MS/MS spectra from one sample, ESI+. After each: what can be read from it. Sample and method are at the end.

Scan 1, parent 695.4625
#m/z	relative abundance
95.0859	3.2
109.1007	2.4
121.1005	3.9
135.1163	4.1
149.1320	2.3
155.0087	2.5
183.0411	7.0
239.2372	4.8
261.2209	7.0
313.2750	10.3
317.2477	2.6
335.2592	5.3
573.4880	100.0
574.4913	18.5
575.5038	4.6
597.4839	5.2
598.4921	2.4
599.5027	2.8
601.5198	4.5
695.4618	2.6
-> Likely formula C37H69O8P ([M+Na]+, ion C37H69NaO8P+). Class: Glycerophospholipids. This scan alone may not settle the call. RT 9.7 min.
Peaks: m/z 135.1163 C10H15+; m/z 239.2372 C16H31O+; m/z 261.2209 C18H29O+; m/z 313.2750 C19H37O3+; m/z 335.2592 C21H35O3+; m/z 573.4880 C35H66NaO4+; m/z 575.5038 C35H68NaO4+; m/z 597.4839 C37H66NaO4+ (H3PO4 lost); m/z 695.4618 C37H69NaO8P+ (precursor)

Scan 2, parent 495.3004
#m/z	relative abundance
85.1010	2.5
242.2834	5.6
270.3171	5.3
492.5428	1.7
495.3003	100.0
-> Ion formula probably C33H39N2O2+. This scan alone may not settle the call. RT 9.8 min.

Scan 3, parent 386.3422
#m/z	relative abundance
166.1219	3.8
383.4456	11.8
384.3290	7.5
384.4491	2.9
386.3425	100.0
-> Ion formula probably C26H44NO+. This scan alone may not settle the call. RT 9.7 min.

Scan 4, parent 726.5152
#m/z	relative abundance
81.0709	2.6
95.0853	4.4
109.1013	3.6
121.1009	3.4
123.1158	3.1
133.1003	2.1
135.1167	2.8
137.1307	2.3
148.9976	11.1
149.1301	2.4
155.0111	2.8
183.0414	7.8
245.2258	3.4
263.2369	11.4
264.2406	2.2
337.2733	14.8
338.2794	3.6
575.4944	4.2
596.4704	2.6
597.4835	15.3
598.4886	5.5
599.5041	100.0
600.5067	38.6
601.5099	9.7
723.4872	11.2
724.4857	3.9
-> [M+H]+ of C41H73O8P; a weak lead is CCC=CCC=CCC=CCCCCCC(=O)OC(COC(=O)CCCCCCCCCC=CCCCCCCCC)COP(=O)(O)OCC or something close to it. What was isolated is the M+1 isotope of that ion. RT 9.8 min.

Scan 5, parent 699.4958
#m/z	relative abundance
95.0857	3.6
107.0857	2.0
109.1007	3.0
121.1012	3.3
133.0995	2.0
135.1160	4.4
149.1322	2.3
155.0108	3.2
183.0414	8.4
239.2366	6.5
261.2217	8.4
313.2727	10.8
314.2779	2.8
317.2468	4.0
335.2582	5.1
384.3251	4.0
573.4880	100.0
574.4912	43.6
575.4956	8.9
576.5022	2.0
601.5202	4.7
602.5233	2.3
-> [M+H]+ of C39H71O8P; a weak lead is CCC=CCC=CCC=CCCCCCCCC(=O)OC(COC(=O)CCCCCCCCCCCCCCC)COP(=O)(O)OCC or something close to it. Class: Glycerophospholipids. RT 9.6 min.
Candidates for C39H71O8P [M+H]+, with the chance of each: CCC=CCC=CCC=CCCCCCCCC(=O)OC(COC(=O)CCCCCCCCCCCCCCC)COP(=O)(O)OCC (0.68); CCC=CCC=CCC=CCCCCCCCC(=O)OCC(COP(=O)(O)OCC)OC(=O)CCCCCCCCCCCCCCC (in silico) (0.04); something else (0.28)
Peaks: m/z 135.1160 C10H15+; m/z 183.0414 C5H12O5P+; m/z 239.2366 C16H31O+; m/z 261.2217 C18H29O+; m/z 313.2727 C19H37O3+; m/z 335.2582 C21H35O3+; m/z 573.4880 C37H65O4+; m/z 601.5202 C39H69O4+ (H3PO4 lost)

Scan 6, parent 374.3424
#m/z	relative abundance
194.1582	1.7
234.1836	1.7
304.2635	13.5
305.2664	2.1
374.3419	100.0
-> Ion formula probably C25H44NO+. RT 10.1 min.
Peaks: m/z 234.1836 C15H24NO+; m/z 304.2635 C20H34NO+ (C5H10 lost); m/z 374.3419 C25H44NO+ (precursor)

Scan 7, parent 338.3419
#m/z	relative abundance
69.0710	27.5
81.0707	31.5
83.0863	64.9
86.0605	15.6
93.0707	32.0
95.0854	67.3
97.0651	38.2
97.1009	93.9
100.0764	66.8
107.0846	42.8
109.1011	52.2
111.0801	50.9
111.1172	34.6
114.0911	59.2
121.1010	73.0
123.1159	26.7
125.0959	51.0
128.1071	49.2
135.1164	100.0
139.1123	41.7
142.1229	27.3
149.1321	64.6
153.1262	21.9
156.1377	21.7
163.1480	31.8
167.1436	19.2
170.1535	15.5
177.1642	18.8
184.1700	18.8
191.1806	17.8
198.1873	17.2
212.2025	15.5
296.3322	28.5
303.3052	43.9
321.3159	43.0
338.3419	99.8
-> Likely formula C22H43NO ([M+H]+, ion C22H44NO+). Class: Fatty Acyls. RT 9.7 min.
Peaks: m/z 81.0707 C6H9+; m/z 83.0863 C6H11+; m/z 86.0605 C4H8NO+; m/z 93.0707 C7H9+; m/z 95.0854 C7H11+; m/z 97.0651 C6H9O+; m/z 97.1009 C7H13+; m/z 100.0764 C5H10NO+; m/z 107.0846 C8H11+; m/z 109.1011 C8H13+; m/z 111.0801 C7H11O+; m/z 111.1172 C8H15+; m/z 114.0911 C6H12NO+; m/z 121.1010 C9H13+; m/z 123.1159 C9H15+; m/z 125.0959 C8H13O+; m/z 128.1071 C7H14NO+; m/z 135.1164 C10H15+; m/z 139.1123 C9H15O+; m/z 142.1229 C8H16NO+; m/z 149.1321 C11H17+; m/z 156.1377 C9H18NO+; m/z 163.1480 C12H19+; m/z 167.1436 C11H19O+; m/z 170.1535 C10H20NO+; m/z 177.1642 C13H21+; m/z 184.1700 C11H22NO+; m/z 296.3322 C20H42N+ (C2H2O lost); m/z 303.3052 C22H39+ (H2O + NH3 lost); m/z 321.3159 C22H41O+ (NH3 lost); m/z 338.3419 C22H44NO+ (precursor)

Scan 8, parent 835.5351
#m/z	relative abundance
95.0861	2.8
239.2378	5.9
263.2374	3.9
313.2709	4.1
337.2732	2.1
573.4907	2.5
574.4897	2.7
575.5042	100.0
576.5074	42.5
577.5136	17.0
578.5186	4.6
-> Tentatively the lipid PI 34:2 (C43H79O13P, [M+H]+). RT 9.6 min.
Peaks: m/z 239.2378 C16H31O+; m/z 575.5042 C37H67O4+

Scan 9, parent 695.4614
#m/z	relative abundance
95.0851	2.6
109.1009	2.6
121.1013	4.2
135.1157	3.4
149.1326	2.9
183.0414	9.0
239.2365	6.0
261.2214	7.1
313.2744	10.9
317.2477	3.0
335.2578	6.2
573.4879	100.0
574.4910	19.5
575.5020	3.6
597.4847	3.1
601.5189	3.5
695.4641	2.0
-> Likely formula C37H69O8P ([M+Na]+, ion C37H69NaO8P+). Class: Glycerophospholipids. This scan alone may not settle the call. RT 10.3 min.
Peaks: m/z 121.1013 C9H13+; m/z 239.2365 C16H31O+; m/z 261.2214 C18H29O+; m/z 313.2744 C19H37O3+; m/z 573.4879 C35H66NaO4+; m/z 695.4641 C37H69NaO8P+ (precursor)

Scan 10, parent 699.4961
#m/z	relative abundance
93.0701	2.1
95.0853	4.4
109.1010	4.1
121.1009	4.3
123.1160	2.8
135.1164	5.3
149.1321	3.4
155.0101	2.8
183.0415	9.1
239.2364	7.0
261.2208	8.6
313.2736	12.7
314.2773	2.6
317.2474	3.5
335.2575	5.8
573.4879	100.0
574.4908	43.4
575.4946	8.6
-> [M+H]+ of C39H71O8P; a weak lead is CCC=CCC=CCC=CCCCCCCCC(=O)OC(COC(=O)CCCCCCCCCCCCCCC)COP(=O)(O)OCC or something close to it. Class: Glycerophospholipids. RT 10.1 min.
Candidates for C39H71O8P [M+H]+, with the chance of each: CCC=CCC=CCC=CCCCCCCCC(=O)OC(COC(=O)CCCCCCCCCCCCCCC)COP(=O)(O)OCC (0.68); CCC=CCC=CCC=CCCCCCCCC(=O)OCC(COP(=O)(O)OCC)OC(=O)CCCCCCCCCCCCCCC (in silico) (0.04); something else (0.28)
Peaks: m/z 95.0853 C7H11+; m/z 109.1010 C8H13+; m/z 121.1009 C9H13+; m/z 135.1164 C10H15+; m/z 183.0415 C5H12O5P+; m/z 239.2364 C16H31O+; m/z 261.2208 C18H29O+; m/z 313.2736 C19H37O3+; m/z 335.2575 C21H35O3+; m/z 573.4879 C37H65O4+

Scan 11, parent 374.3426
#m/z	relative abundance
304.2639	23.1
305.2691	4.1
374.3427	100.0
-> Ion formula probably C25H44NO+. RT 10.2 min.
Peaks: m/z 304.2639 C20H34NO+ (C5H10 lost); m/z 374.3427 C25H44NO+ (precursor)

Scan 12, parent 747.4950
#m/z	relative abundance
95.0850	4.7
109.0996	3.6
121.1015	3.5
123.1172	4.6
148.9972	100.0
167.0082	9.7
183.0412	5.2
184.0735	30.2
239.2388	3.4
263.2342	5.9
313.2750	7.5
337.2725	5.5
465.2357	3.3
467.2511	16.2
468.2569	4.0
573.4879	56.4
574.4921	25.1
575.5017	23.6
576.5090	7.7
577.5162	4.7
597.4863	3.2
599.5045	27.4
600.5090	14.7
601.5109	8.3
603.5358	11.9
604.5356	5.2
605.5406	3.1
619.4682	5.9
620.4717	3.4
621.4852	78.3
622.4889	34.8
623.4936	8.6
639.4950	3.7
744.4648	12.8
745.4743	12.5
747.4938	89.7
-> Candidate ion formulas, none certain: C41H73NaO8P+ (score 0.18, explains 100%). RT 9.8 min.

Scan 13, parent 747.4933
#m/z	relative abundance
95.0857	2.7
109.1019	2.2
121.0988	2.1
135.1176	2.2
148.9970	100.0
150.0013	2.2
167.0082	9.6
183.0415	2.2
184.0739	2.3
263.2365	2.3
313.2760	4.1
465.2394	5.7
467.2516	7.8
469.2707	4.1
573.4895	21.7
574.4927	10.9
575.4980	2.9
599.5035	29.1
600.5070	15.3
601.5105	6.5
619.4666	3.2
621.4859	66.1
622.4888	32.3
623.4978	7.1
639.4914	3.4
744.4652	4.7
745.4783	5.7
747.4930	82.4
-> [M+Na]+ of C41H73O8P; a weak lead is CCCCCC=CCC=CCCCCCCCC(=O)OCC(COP(=O)(O)OCC)OC(=O)CCCCCCCC=CCC=CCCCCC or something close to it. Class: Glycerophospholipids. RT 10.2 min.
Candidates for C41H73O8P [M+Na]+, with the chance of each: CCCCCC=CCC=CCCCCCCCC(=O)OCC(COP(=O)(O)OCC)OC(=O)CCCCCCCC=CCC=CCCCCC (0.51); CCCC=CCC=CCCCCCCCC(=O)OCC(COP(=O)(O)OCC)OC(=O)CCCCCCCCCC=CCC=CCCCCC (0.07); CCCCC=CCC=CCCCCCCCC(=O)OCC(COP(=O)(O)OCC)OC(=O)CCCCCCCC=CCC=CCCCCCC (0.03); something else (0.39)
Peaks: m/z 148.9970 C2H7NaO4P+; m/z 167.0082 C2H9NaO5P+; m/z 467.2516 C23H41NaO6P+; m/z 573.4895 C37H65O4+; m/z 623.4978 C39H68NaO4+; m/z 747.4930 C41H73NaO8P+ (precursor)

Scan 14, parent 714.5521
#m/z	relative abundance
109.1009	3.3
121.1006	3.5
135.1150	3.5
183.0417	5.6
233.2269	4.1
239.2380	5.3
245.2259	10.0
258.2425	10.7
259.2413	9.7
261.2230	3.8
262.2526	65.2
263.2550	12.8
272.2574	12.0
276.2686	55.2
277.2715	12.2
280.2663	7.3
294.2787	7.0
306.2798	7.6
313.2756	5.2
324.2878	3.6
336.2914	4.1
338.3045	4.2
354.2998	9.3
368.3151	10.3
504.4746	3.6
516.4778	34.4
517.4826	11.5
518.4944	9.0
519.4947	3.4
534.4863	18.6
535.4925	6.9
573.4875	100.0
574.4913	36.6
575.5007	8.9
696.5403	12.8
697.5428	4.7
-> Tentatively the lipid HexCer 34:2;O3 (C40H75NO9, [M+H]+). This scan alone may not settle the call. RT 9.9 min.
Peaks: m/z 233.2269 C17H29+; m/z 239.2380 C16H31O+; m/z 245.2259 C18H29+; m/z 258.2425 C15H32NO2+; m/z 259.2413 C19H31+; m/z 262.2526 C18H32N+; m/z 272.2574 C16H34NO2+; m/z 276.2686 C19H34N+; m/z 294.2787 C19H36NO+; m/z 306.2798 C20H36NO+; m/z 336.2914 C21H38NO2+; m/z 338.3045 C21H40NO2+; m/z 354.2998 C21H40NO3+; m/z 368.3151 C22H42NO3+; m/z 516.4778 C34H62NO2+; m/z 518.4944 C34H64NO2+; m/z 534.4863 C34H64NO3+; m/z 573.4875 C37H65O4+; m/z 575.5007 C37H67O4+; m/z 696.5403 C40H74NO8+ (H2O lost)

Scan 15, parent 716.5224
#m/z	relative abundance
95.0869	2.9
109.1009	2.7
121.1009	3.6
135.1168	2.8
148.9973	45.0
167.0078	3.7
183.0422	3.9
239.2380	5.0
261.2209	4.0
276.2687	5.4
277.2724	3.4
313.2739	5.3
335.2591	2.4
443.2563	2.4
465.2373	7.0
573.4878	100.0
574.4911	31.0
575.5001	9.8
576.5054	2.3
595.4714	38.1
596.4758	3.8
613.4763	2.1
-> [M+NH4]+ of C39H71O8P; a weak lead is CCC=CCC=CCC=CCCCCCCCC(=O)OC(COC(=O)CCCCCCCCCCCCCCC)COP(=O)(O)OCC or something close to it. RT 10.3 min.
Candidates for C39H71O8P [M+NH4]+, with the chance of each: CCC=CCC=CCC=CCCCCCCCC(=O)OC(COC(=O)CCCCCCCCCCCCCCC)COP(=O)(O)OCC (0.66); something else (0.34)
Peaks: m/z 239.2380 C16H31O+; m/z 261.2209 C18H29O+; m/z 276.2687 C19H34N+; m/z 313.2739 C19H37O3+; m/z 573.4878 C37H65O4+; m/z 575.5001 C37H67O4+; m/z 595.4714 C32H68O7P+

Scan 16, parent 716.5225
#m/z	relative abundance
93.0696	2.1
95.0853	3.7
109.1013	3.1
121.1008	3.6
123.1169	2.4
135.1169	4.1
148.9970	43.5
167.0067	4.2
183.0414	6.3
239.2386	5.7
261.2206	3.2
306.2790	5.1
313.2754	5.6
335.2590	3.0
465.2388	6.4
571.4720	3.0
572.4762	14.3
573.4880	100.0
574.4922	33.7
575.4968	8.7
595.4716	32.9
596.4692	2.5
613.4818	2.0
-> Ion formula probably C39H75NO8P+. RT 9.9 min.
Peaks: m/z 135.1169 C10H15+; m/z 183.0414 C5H12O5P+; m/z 306.2790 C20H36NO+; m/z 313.2754 C19H37O3+; m/z 572.4762 C37H64O4+•; m/z 573.4880 C37H65O4+; m/z 595.4716 C32H68O7P+

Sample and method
Source: Grifola frondosa
Acquired on: maXis
Run details: food category: food_source_fungi; material: Mushrooms_raw; extract: ethanol-water (19:1); setting: solid material, frozen; method: C18 reverse phase UHPLC, ESI positive, Bruker maXis impact HD
Data set: GFOP - Food - Beverage - Data set 1
Tags: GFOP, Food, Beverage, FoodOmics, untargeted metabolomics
